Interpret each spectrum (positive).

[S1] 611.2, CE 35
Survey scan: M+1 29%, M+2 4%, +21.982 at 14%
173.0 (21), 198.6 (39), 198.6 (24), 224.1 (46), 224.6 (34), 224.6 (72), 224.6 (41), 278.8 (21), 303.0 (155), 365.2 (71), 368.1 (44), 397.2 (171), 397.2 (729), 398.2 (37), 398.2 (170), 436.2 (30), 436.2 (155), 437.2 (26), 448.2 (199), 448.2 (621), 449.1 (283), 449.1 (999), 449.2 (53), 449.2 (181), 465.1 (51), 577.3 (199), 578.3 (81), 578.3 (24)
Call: Best ion formula, uncertain: C27H31O16+. This scan alone may not settle the call. Observed at 1909 s.

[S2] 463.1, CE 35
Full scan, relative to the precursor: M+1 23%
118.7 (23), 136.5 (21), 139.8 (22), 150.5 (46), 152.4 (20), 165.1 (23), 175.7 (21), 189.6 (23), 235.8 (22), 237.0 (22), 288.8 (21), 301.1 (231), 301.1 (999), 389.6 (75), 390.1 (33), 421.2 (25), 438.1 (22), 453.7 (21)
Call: Best ion formula, uncertain: C22H23O11+. This spectrum alone may not be enough to confirm it. Observed at 1760 s.

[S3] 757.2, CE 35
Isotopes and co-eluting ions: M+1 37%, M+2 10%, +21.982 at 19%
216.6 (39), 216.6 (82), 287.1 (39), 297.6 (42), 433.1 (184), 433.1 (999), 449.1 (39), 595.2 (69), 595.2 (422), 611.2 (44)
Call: Ion formula C33H41O20+; adduct and structure open. This scan alone may not settle the call. Observed at 1751 s.

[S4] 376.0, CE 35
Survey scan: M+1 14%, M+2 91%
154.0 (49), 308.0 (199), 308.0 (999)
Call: Best structure, with high confidence: Prochloraz, CCCN(CCOc1c(Cl)cc(Cl)cc1Cl)C(=O)n1ccnc1 (C15H16Cl3N3O2, [M+H]+). This scan alone may not settle the call. Observed at 1806 s.
Chance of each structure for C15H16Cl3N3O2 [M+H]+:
  0.91 Prochloraz, CCCN(CCOc1c(Cl)cc(Cl)cc1Cl)C(=O)n1ccnc1
  0.09 something else

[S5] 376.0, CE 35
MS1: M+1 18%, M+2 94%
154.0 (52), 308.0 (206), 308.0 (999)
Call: Best structure, with high confidence: Prochloraz, CCCN(CCOc1c(Cl)cc(Cl)cc1Cl)C(=O)n1ccnc1 (C15H16Cl3N3O2, [M+H]+). This scan alone may not settle the call. Observed at 1802 s.
Chance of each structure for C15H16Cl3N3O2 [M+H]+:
  0.91 Prochloraz, CCCN(CCOc1c(Cl)cc(Cl)cc1Cl)C(=O)n1ccnc1
  0.09 something else

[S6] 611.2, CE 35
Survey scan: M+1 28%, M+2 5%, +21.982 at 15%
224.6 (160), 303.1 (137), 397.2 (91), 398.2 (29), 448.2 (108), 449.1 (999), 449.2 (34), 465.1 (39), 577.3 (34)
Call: Best ion formula, uncertain: C27H31O16+. This scan alone may not settle the call. Observed at 1905 s.

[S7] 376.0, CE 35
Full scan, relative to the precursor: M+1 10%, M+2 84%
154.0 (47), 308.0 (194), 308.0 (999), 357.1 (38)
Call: [M+H]+ of C15H16Cl3N3O2, probably Prochloraz, CCCN(CCOc1c(Cl)cc(Cl)cc1Cl)C(=O)n1ccnc1. This scan alone may not settle the call. Observed at 1821 s.
Chance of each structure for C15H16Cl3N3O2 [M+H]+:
  0.88 Prochloraz, CCCN(CCOc1c(Cl)cc(Cl)cc1Cl)C(=O)n1ccnc1
  0.12 something else

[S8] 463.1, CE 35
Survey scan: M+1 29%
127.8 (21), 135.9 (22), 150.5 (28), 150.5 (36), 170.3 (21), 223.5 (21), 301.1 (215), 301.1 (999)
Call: Best ion formula, uncertain: C22H23O11+. This spectrum alone may not be enough to confirm it. Observed at 1792 s.

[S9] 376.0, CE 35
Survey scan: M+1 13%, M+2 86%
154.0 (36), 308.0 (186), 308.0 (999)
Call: Best structure, with high confidence: Prochloraz, CCCN(CCOc1c(Cl)cc(Cl)cc1Cl)C(=O)n1ccnc1 (C15H16Cl3N3O2, [M+H]+). This scan alone may not settle the call. Observed at 1809 s.
Chance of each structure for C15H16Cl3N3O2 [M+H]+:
  0.91 Prochloraz, CCCN(CCOc1c(Cl)cc(Cl)cc1Cl)C(=O)n1ccnc1
  0.09 something else

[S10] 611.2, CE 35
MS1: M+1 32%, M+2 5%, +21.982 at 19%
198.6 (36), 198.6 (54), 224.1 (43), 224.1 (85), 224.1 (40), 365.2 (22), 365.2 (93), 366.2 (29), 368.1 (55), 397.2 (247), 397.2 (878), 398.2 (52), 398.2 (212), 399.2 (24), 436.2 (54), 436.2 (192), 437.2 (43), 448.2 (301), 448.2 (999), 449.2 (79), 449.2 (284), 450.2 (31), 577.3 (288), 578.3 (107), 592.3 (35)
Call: Ion formula C27H31O16+; adduct and structure open. This scan alone may not settle the call. Observed at 1901 s.

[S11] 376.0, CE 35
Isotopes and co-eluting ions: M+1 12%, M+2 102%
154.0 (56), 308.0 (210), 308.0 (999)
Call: Best structure, with high confidence: Prochloraz, CCCN(CCOc1c(Cl)cc(Cl)cc1Cl)C(=O)n1ccnc1 (C15H16Cl3N3O2, [M+H]+). This scan alone may not settle the call. Observed at 1832 s.
Chance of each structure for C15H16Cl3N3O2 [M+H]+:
  0.91 Prochloraz, CCCN(CCOc1c(Cl)cc(Cl)cc1Cl)C(=O)n1ccnc1
  0.09 something else

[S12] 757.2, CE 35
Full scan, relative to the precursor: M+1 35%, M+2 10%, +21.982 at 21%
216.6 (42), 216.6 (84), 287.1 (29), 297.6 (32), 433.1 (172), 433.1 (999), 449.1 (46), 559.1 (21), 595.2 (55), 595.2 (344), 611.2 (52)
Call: Ion formula C33H41O20+; adduct and structure open. This scan alone may not settle the call. Observed at 1756 s.

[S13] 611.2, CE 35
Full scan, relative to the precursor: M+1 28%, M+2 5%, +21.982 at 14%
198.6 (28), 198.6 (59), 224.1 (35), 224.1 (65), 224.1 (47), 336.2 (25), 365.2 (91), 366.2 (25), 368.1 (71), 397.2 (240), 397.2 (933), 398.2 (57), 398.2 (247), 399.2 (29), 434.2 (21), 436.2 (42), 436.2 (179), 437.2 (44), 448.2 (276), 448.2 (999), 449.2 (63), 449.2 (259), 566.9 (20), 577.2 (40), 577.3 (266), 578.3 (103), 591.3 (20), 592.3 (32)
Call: Best ion formula, uncertain: C27H31O16+. This scan alone may not settle the call. Observed at 1912 s.

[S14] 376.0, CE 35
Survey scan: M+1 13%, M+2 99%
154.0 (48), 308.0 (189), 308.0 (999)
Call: Best structure, with high confidence: Prochloraz, CCCN(CCOc1c(Cl)cc(Cl)cc1Cl)C(=O)n1ccnc1 (C15H16Cl3N3O2, [M+H]+). This scan alone may not settle the call. Observed at 1828 s.
Chance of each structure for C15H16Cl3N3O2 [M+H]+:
  0.91 Prochloraz, CCCN(CCOc1c(Cl)cc(Cl)cc1Cl)C(=O)n1ccnc1
  0.09 something else

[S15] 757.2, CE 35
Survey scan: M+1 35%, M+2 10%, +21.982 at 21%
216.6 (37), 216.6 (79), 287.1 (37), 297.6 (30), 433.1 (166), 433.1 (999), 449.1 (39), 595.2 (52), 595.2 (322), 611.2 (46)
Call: Ion formula C33H41O20+; adduct and structure open. This scan alone may not settle the call. Observed at 1753 s.

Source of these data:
Species named by the depositors: Lotus japonicus
Mass spectrometer: LTQ-FT (Thermo Fisher Scientific)
Sample: organism: Lotus japonicus; tissue: stem; ecotype: B-129
Dataset: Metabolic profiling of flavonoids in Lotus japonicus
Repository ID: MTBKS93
